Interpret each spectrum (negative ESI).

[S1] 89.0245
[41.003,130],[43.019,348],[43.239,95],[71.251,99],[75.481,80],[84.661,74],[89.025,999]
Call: Ion formula C3H5O3-; adduct and structure open. Estimated probability 1.00. Elutes at 17.1 min. Energy setting: 77.
Peak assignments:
89.025 = C3H5O3- precursor
43.019 = C2H3O- (CH2O2 lost)
41.003 = C2HO- (CH4O2 lost)

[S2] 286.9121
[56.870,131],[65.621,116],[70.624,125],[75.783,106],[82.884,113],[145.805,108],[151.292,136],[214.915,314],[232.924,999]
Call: Reads as inorganic or metal-containing ion. A better scan would help confirm this. Estimated probability 0.78. Elutes at 17.1 min. Energy setting: 77.

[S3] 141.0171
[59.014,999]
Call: Best ion formula, uncertain: C4H6NaO4-. Another ion of the same compound would help confirm this. Estimated probability 0.86. Elutes at 17.1 min. Energy setting: 77.
Peak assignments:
59.014 = C2H3O2- (C2H3NaO2 lost)

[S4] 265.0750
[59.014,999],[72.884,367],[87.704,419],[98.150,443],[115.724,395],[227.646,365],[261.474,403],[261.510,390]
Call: Ion formula C10H17O6S-; adduct and structure open. A better scan would help confirm this. Much of the strong signal is not assigned to this ion. Elutes at 17.1 min. Energy setting: 77.

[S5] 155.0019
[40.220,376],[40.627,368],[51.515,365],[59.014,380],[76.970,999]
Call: Best ion formula, uncertain: C3H7O5S-. Estimated probability 0.72. Elutes at 17.1 min. Energy setting: 77.
Peak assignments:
76.970 = CHO2S- (C2H6O3 lost)
59.014 = C2H3O2- (CH4O3S lost)
Candidates, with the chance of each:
6% LLQ, O=S(=O)(O)CC(O)CO as [M-H]-
4% methyl hydroxymethanesulfinate, COS(=O)CO as [M+HCOO]-
4% 1,2,3-trihydroxypropane-1-sulfinic acid, O=S(O)C(O)C(O)CO as [M-H]-
86% other

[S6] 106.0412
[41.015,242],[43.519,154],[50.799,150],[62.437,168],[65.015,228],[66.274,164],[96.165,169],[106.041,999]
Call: Ion C5H4N3-, likely [M-H]- of C5H5N3; structure open. Elutes at 17.1 min. Energy setting: 77.

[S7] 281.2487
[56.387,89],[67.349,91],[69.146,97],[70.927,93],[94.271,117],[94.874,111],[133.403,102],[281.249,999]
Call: Ion formula C18H33O2-; adduct and structure open. A better scan would help confirm this. Elutes at 17.1 min. Energy setting: 77.

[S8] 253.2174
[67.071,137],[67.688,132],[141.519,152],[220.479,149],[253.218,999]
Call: Ion formula C16H29O2-; adduct and structure open. A better scan would help confirm this. Elutes at 17.1 min. Energy setting: 77.

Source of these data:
Source: Escherichia coli
Acquired on: Thermo Orbitrap Exploris 240
Sample: dose: 4x MIC; strain: clinical isolate; time: 4 h; material: bacterial cell pellet
Title: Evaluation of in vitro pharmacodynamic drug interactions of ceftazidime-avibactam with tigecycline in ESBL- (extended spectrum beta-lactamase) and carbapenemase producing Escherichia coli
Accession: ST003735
